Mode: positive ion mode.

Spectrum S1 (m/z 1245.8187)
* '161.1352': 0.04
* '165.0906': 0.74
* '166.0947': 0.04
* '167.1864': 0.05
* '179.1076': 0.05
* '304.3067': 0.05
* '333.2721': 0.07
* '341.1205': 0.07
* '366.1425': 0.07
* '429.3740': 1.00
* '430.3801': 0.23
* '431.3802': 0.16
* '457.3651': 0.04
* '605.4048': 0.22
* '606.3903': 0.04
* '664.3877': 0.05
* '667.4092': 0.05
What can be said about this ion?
Best ion formula, uncertain: C70H117O18+. Eluted at 7.5 min.
Peak assignments: 457.3651 C30H49O3+; 429.3740 C29H49O2+; 341.1205 C16H21O8+; 165.0906 C10H13O2+

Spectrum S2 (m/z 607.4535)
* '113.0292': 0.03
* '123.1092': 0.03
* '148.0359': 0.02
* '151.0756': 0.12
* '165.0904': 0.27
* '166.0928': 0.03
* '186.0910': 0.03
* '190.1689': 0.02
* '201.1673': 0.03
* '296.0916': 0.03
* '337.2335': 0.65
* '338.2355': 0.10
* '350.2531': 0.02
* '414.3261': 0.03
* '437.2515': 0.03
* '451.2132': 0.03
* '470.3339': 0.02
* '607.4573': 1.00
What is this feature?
Best ion formula, uncertain: C34H64NaO7+. Eluted at 7.6 min.
Peak assignments: 607.4573 C34H64NaO7+ (precursor); 437.2515 C22H38NaO7+; 337.2335 C18H34NaO4+; 165.0904 C10H13O2+; 151.0756 C9H11O2+

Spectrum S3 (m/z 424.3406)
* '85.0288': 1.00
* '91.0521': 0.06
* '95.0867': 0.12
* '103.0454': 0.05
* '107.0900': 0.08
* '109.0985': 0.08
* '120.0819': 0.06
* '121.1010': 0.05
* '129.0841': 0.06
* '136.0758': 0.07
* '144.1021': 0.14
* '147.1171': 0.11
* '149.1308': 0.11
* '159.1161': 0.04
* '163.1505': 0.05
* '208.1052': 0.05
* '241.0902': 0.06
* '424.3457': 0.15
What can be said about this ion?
The ion is C25H46NO4+. This scan alone may not settle the call. Eluted at 7.8 min.
Peak assignments: 424.3457 C25H46NO4+ (precursor); 159.1161 C12H15+; 147.1171 C11H15+; 144.1021 C7H14NO2+; 136.0758 C8H10NO+; 121.1010 C9H13+; 85.0288 C4H5O2+

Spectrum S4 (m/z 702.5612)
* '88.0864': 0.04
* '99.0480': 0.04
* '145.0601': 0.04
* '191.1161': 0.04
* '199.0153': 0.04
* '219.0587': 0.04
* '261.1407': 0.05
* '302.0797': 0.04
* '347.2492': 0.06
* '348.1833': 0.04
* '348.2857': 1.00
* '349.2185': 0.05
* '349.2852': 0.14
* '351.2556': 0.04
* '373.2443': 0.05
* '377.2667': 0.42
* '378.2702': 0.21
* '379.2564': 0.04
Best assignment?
Best ion formula, uncertain: C43H76NO6+. This scan alone may not settle the call. Eluted at 7.9 min.
Peak assignments: 377.2667 C23H37O4+

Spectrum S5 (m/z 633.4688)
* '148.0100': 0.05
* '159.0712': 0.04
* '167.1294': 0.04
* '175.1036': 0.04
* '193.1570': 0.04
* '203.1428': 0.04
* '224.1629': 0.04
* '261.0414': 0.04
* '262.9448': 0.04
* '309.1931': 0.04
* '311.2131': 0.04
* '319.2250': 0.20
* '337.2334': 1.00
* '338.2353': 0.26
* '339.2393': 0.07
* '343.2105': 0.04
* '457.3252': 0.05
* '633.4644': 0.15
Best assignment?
Best ion formula, uncertain: C36H66NaO7+. Eluted at 7.9 min.
Peak assignments: 633.4644 C36H66NaO7+ (precursor); 337.2334 C18H34NaO4+
Structure candidates for C36H66O7 [M+Na]+, most likely first: CCCCCC=CCC(O)C(O)CCCCCCCC(=O)OC(CCCCCCCC(=O)O)C(O)CC=CCCCCC (in silico), p=0.06; CCCCCC=CCC(O)C(O)CCCCCCCC(=O)OC(CC=CCCCCC)C(O)CCCCCCCC(=O)O (in silico), p=0.03; CCCCCCC(O)CC=CCCCCCCC(O)C(=O)OC(CCCCCCC=CCC(O)CCCCCC)C(=O)O (in silico), p=0.03; something else, p=0.88

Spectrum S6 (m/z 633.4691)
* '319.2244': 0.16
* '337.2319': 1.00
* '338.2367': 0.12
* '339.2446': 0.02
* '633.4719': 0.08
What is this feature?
Best ion formula, uncertain: C36H66NaO7+. This scan alone may not settle the call. Eluted at 8.0 min.

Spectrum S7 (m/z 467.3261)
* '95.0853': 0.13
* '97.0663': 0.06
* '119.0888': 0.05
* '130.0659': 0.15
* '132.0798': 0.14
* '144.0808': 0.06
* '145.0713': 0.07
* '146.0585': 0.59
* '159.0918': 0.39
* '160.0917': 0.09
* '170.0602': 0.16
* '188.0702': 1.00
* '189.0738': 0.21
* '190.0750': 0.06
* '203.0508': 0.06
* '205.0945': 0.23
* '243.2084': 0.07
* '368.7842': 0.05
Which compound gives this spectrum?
The ion is C29H43N2O3+. Class: Carboxylic acids and derivatives. This scan alone may not settle the call. Eluted at 8.0 min.
Peak assignments: 188.0702 C11H10NO2+; 170.0602 C11H8NO+; 159.0918 C10H11N2+; 144.0808 C10H10N+; 132.0798 C9H10N+; 130.0659 C9H8N+; 95.0853 C7H11+

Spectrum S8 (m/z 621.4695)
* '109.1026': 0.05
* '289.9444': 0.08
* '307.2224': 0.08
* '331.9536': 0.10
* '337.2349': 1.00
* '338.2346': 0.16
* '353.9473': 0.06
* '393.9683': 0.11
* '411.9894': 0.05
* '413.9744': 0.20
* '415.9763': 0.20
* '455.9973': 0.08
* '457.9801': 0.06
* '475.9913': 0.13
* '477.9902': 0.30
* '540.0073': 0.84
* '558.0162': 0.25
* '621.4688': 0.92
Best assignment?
Best ion formula, uncertain: C35H66NaO7+. This scan alone may not settle the call. Much of the strong signal is not assigned to this ion. Eluted at 8.4 min.

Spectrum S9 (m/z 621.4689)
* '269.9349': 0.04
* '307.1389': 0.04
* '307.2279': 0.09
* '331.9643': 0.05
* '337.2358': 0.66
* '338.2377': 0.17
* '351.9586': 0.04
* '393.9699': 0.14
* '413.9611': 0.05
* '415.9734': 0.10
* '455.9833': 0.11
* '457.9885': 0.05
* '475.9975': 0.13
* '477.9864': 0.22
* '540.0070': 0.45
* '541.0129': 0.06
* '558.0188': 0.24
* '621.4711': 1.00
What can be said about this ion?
Best ion formula, uncertain: C35H66NaO7+. This scan alone may not settle the call. Eluted at 8.4 min.

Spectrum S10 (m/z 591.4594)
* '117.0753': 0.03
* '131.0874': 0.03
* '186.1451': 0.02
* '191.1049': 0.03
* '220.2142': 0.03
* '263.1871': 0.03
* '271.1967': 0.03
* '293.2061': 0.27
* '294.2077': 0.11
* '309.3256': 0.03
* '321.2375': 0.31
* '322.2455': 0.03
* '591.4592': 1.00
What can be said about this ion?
Best ion formula, uncertain: C34H64NaO6+. This scan alone may not settle the call. Eluted at 8.5 min.

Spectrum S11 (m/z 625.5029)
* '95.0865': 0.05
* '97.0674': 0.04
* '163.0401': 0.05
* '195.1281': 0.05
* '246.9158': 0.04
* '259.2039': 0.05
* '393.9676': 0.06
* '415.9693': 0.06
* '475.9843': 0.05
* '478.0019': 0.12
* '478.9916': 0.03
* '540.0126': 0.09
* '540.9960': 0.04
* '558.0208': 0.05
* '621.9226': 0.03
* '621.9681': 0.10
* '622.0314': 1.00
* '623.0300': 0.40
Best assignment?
Best ion formula, uncertain: C37H69O7+. This ion alone may not settle the call. Much of the strong signal is not assigned to this ion. Eluted at 8.9 min.

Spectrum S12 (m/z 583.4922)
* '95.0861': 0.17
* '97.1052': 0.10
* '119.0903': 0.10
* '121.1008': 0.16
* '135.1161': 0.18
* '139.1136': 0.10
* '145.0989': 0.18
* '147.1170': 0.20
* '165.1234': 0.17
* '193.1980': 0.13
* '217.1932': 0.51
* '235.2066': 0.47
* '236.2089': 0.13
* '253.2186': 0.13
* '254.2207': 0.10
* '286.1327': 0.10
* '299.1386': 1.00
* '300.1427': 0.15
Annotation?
Best ion formula, uncertain: C35H67O6+. This ion alone may not settle the call. Eluted at 9.4 min.

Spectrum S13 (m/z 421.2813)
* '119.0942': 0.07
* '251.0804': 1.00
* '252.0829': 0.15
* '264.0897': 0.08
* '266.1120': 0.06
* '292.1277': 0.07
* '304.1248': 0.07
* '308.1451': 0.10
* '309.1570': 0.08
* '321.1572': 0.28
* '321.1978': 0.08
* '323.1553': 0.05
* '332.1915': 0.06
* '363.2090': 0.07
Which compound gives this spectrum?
Best ion formula, uncertain: C27H37N2O2+. This scan alone may not settle the call. Eluted at 9.9 min.
Peak assignments: 321.1572 C20H21N2O2+; 251.0804 C15H11N2O2+
Structure candidates for C27H36N2O2 [M+H]+, most likely first: 1-(2-ethylhexylamino)-4-(pentylamino)anthracene-9,10-dione, CCCCCNc1ccc(NCC(CC)CCCC)c2c1C(=O)c1ccccc1C2=O, p=0.07; CCCCCCCCNc1ccc(NCCCCC)c2c1C(=O)c1ccccc1C2=O (in silico), p=0.05; something else, p=0.88

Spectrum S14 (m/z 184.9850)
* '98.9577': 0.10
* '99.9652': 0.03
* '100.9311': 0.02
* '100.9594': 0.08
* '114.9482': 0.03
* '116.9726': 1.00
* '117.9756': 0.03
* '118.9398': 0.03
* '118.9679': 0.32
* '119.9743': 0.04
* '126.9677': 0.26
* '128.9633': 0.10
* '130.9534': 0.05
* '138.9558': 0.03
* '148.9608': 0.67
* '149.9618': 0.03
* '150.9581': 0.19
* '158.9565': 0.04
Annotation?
Reads as inorganic or metal-containing ion. Eluted at 13.7 min.

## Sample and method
Sample origin: Mus musculus
Mass spectrometer: maXis
Preparation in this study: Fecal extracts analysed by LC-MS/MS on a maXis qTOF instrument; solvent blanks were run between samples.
Sample: time: 48 hours; treatment: antibiotics (ampicillin, vancomycin, neomycin, metronidazole) and bile acid gavage; method: maXis qTOF, LC-MS/MS; material: feces
Data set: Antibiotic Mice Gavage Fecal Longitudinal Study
